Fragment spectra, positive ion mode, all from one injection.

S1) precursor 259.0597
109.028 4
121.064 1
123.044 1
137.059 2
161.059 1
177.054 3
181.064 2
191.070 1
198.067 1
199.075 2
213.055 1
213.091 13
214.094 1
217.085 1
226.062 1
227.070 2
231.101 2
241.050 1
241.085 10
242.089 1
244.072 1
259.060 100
Tentative composition C14H11O5+. Possibly formed in the source. Retention time: 278 s.

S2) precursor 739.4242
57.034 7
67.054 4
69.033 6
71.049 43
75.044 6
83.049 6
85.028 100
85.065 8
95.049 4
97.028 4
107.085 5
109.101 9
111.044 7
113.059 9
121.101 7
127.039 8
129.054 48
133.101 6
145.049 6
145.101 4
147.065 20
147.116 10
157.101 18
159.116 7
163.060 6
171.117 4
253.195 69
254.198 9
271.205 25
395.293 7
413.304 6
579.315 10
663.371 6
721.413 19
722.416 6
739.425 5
[M+H]+ of C39H62O13; a weak lead is CC1OC(OC2C(OC3CCC4(C)C(=CCC5C4CCC4(C)C5CC5OC6(CCC(CO)CO6)C(C)C54)C3)OC(CO)C(O)C2O)C(O)C(O)C1O or something close to it. Class: Steroids and steroid derivatives. Retention time: 278 s.
Assigned peaks: 739.425 precursor; 721.413 C39H61O12+ (loss of H2O); 663.371 C36H55O11+ (loss of C3H8O2); 579.315 C31H47O10+; 413.304 C27H41O3+; 395.293 C27H39O2+; 271.205 C19H27O+; 253.195 C19H25+; 171.117 C13H15+; 163.060 C6H11O5+; 159.116 C12H15+; 157.101 C12H13+; 147.116 C11H15+; 147.065 C6H11O4+; 145.101 C11H13+; 145.049 C6H9O4+; 133.101 C10H13+; 129.054 C6H9O3+; 127.039 C6H7O3+; 121.101 C9H13+; 113.059 C6H9O2+; 111.044 C6H7O2+; 109.101 C8H13+; 107.085 C8H11+; 97.028 C5H5O2+; 95.049 C6H7O+; 85.065 C5H9O+; 85.028 C4H5O2+; 83.049 C5H7O+; 75.044 C3H7O2+; 71.049 C4H7O+; 69.033 C4H5O+; 67.054 C5H7+; 57.034 C3H5O+

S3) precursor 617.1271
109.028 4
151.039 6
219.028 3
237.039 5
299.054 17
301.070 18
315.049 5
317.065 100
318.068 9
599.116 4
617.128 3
Tentative composition C30H26NaO13+. Another ion of the same compound would help confirm this. Retention time: 279 s.
Assigned peaks: 617.128 precursor; 599.116 C30H24NaO12+ (loss of H2O); 317.065 C16H13O7+; 315.049 C16H11O7+; 301.070 C16H13O6+; 299.054 C16H11O6+; 237.039 C11H9O6+; 151.039 C8H7O3+; 109.028 C6H5O2+

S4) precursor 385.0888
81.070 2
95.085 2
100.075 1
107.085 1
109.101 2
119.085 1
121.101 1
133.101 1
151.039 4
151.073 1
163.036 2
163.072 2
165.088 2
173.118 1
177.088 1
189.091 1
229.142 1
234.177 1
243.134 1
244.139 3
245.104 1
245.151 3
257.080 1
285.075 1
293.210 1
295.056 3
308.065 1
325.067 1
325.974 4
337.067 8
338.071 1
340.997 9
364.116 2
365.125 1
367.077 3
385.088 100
Tentative composition C18H18NaO8+. Retention time: 279 s.
Assigned peaks: 385.088 precursor; 367.077 C18H16NaO7+ (loss of H2O); 337.067 C17H14NaO6+ (loss of CH4O2); 325.067 C16H14NaO6+ (loss of C2H4O2); 308.065 C16H13NaO5+•; 295.056 C15H12NaO5+ (loss of C3H6O3); 285.075 C16H13O5+; 257.080 C15H13O4+; 189.091 C12H13O2+; 163.072 C8H12NaO2+; 163.036 C7H8NaO3+; 151.073 C7H12NaO2+; 151.039 C8H7O3+; 133.101 C10H13+; 121.101 C9H13+; 119.085 C9H11+; 109.101 C8H13+; 107.085 C8H11+; 95.085 C7H11+; 81.070 C6H9+

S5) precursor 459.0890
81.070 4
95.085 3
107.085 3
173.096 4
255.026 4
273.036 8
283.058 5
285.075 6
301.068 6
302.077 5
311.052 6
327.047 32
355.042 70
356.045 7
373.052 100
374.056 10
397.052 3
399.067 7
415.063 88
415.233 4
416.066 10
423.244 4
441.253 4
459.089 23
Tentative composition C20H20NaO11+. Retention time: 281 s.
Assigned peaks: 459.089 precursor; 415.063 C18H16NaO10+ (loss of C2H4O); 399.067 C18H16NaO9+ (loss of C2H4O2); 373.052 C16H14NaO9+ (loss of C4H6O2); 355.042 C16H12NaO8+; 327.047 C15H12NaO7+; 311.052 C15H12NaO6+; 301.068 C14H14NaO6+; 285.075 C16H13O5+; 283.058 C14H12NaO5+; 273.036 C12H10NaO6+; 255.026 C12H8NaO5+

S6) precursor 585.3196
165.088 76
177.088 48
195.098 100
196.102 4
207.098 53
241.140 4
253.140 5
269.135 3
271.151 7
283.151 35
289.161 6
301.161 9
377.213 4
No confident formula. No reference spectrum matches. Retention time: 283 s.

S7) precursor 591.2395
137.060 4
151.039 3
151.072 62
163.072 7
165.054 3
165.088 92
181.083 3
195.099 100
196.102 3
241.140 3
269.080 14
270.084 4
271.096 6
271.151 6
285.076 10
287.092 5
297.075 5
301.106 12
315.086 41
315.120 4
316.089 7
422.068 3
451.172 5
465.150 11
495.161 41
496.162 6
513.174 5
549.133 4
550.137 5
Formula candidates: C28H40NaO12+ (87% of fragment height). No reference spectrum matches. Retention time: 283 s.

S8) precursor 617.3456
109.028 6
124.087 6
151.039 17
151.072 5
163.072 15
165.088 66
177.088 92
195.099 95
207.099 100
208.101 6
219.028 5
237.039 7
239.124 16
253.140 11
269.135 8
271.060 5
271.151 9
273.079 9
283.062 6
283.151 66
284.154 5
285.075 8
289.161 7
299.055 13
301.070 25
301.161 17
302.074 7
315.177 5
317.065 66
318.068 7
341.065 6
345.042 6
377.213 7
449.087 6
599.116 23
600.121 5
Fragments with one fitting formula: 124.087 C6H10N3+, 109.028 C6H5O2+. No confident formula. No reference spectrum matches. Retention time: 284 s.

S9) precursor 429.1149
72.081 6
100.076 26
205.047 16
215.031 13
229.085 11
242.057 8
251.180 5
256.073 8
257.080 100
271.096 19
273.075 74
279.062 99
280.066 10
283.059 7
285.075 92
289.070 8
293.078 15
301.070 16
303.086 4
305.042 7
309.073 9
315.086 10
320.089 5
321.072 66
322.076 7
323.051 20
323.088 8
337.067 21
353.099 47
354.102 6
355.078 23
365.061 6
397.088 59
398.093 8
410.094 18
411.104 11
Tentative composition C20H22NaO9+. Retention time: 284 s.
Assigned peaks: 411.104 C20H20NaO8+ (loss of H2O); 397.088 C19H18NaO8+ (loss of CH4O); 355.078 C17H16NaO7+ (loss of C3H6O2); 353.099 C18H18NaO6+ (loss of C2H4O3); 337.067 C17H14NaO6+ (loss of C3H8O3); 323.088 C17H16NaO5+; 323.051 C16H12NaO6+; 321.072 C17H14NaO5+; 315.086 C17H15O6+; 309.073 C16H14NaO5+; 303.086 C16H15O6+; 301.070 C16H13O6+; 293.078 C16H14NaO4+; 289.070 C15H13O6+; 285.075 C16H13O5+; 283.059 C16H11O5+; 279.062 C15H12NaO4+; 273.075 C15H13O5+; 271.096 C16H15O4+; 257.080 C15H13O4+; 229.085 C14H13O3+; 215.031 C10H8NaO4+; 205.047 C9H10NaO4+

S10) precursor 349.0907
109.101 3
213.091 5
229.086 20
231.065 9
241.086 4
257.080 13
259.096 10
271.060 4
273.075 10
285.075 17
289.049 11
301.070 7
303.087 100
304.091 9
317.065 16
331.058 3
Ion C17H17O8+, likely [M+H]+ of C17H16O8; structure open. Retention time: 285 s.

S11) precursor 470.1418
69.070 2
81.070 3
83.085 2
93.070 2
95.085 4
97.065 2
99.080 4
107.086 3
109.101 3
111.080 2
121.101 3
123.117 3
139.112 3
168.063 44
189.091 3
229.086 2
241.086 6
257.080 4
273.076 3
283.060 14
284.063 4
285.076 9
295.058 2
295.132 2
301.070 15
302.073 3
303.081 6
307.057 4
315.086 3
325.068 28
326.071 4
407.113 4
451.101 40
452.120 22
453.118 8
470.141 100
Tentative composition C22H25NNaO9+. Another ion of the same compound would help confirm this. Retention time: 285 s.
Assigned peaks: 470.141 precursor; 325.068 C16H14NaO6+; 315.086 C17H15O6+; 307.057 C16H12NaO5+; 301.070 C16H13O6+; 295.132 C19H19O3+; 295.058 C15H12NaO5+; 285.076 C16H13O5+; 283.060 C16H11O5+; 273.076 C15H13O5+; 257.080 C15H13O4+; 241.086 C15H13O3+; 229.086 C14H13O3+; 189.091 C12H13O2+; 168.063 C6H11NNaO3+; 139.112 C9H15O+; 123.117 C9H15+; 121.101 C9H13+; 111.080 C7H11O+; 109.101 C8H13+; 107.086 C8H11+; 99.080 C6H11O+; 97.065 C6H9O+; 95.085 C7H11+; 93.070 C7H9+; 83.085 C6H11+; 81.070 C6H9+; 69.070 C5H9+

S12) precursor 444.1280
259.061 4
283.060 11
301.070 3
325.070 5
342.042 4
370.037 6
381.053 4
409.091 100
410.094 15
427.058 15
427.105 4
Ion C22H22NO9+, likely [M+NH4]+ of C22H18O9; structure open. Retention time: 286 s.
Assigned peaks: 409.091 C22H17O8+ (loss of H2O + NH3); 325.070 C18H13O6+; 283.060 C16H11O5+; 259.061 C14H11O5+

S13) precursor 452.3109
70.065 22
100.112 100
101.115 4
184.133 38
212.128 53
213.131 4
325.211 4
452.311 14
Ion C24H42N3O5+, likely [M+H]+ of C24H41N3O5; structure open. Class: Peptidomimetics. Retention time: 288 s.
Assigned peaks: 452.311 precursor; 212.128 C11H18NO3+; 184.133 C10H18NO2+; 100.112 C6H14N+; 70.065 C4H8N+

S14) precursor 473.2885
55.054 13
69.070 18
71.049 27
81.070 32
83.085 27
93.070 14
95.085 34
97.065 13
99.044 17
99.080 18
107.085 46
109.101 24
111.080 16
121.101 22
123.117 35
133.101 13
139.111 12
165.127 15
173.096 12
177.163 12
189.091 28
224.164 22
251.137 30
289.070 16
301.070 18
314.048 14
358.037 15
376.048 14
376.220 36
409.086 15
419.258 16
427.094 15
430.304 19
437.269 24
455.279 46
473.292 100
Mass differences fit H2O to 455.279, 2 H2O to 437.269, 3 H2O to 419.258. Fragments with one fitting formula: 165.127 C11H17O+, 139.111 C9H15O+, 133.101 C10H13+, 123.117 C9H15+, 121.101 C9H13+, 111.080 C7H11O+, 109.101 C8H13+, 107.085 C8H11+, 99.080 C6H11O+, 99.044 C5H7O2+, 97.065 C6H9O+, 95.085 C7H11+, 93.070 C7H9+, 83.085 C6H11+, 81.070 C6H9+, 71.049 C4H7O+, 69.070 C5H9+, 55.054 C4H7+. No confident formula. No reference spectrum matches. Retention time: 289 s.

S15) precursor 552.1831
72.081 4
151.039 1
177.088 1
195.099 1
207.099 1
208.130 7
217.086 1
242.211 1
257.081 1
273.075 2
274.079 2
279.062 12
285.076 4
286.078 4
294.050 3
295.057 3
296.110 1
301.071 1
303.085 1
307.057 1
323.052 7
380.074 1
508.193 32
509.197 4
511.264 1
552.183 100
Ion C27H31NNaO10+, likely [M+Na]+ of C27H31NO10; structure open. Retention time: 289 s.
Assigned peaks: 552.183 precursor; 508.193 C26H31NNaO8+ (loss of CO2); 323.052 C16H12NaO6+; 301.071 C16H13O6+; 296.110 C12H19NNaO6+; 295.057 C15H12NaO5+; 285.076 C16H13O5+; 279.062 C15H12NaO4+; 273.075 C15H13O5+; 257.081 C15H13O4+; 208.130 C10H19NNaO2+; 207.099 C10H16NaO3+; 177.088 C9H14NaO2+; 72.081 C4H10N+

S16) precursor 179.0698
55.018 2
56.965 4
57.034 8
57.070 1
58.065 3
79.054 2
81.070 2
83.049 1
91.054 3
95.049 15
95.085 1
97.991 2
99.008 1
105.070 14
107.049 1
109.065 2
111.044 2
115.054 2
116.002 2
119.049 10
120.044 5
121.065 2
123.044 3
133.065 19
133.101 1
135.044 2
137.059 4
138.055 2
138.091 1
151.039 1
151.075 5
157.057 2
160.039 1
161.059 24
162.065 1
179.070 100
Ion C10H11O3+, likely [M+H]+ of C10H10O3; structure open. Retention time: 289 s.
Assigned peaks: 179.070 precursor; 161.059 C10H9O2+ (loss of H2O); 151.075 C9H11O2+ (loss of CO); 151.039 C8H7O3+ (loss of C2H4); 137.059 C8H9O2+ (loss of C2H2O); 135.044 C8H7O2+ (loss of C2H4O); 133.065 C9H9O+ (loss of CH2O2); 123.044 C7H7O2+ (loss of C3H4O); 121.065 C8H9O+ (loss of C2H2O2); 119.049 C8H7O+ (loss of C2H4O2); 115.054 C9H7+ (loss of CH2O2 + H2O); 111.044 C6H7O2+ (loss of C4H4O); 109.065 C7H9O+ (loss of C3H2O2); 107.049 C7H7O+ (loss of C3H4O2); 105.070 C8H9+ (loss of C2H2O3); 99.008 C4H3O3+ (loss of C6H8); 95.085 C7H11+ (loss of C3O3); 95.049 C6H7O+ (loss of C4H4O2); 91.054 C7H7+ (loss of C3H4O3); 83.049 C5H7O+ (loss of C5H4O2); 81.070 C6H9+ (loss of C4H2O3); 79.054 C6H7+; 57.034 C3H5O+; 55.018 C3H3O+

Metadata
Source: Alternaria
MS platform: Q Exactive
Run details: time: 3 weeks; method: C18 reverse phase, positive ESI, Q Exactive; material: fungal culture extract; extract: ethyl acetate
Dataset: Chemical and Genetic Fungal Diversity
Accession: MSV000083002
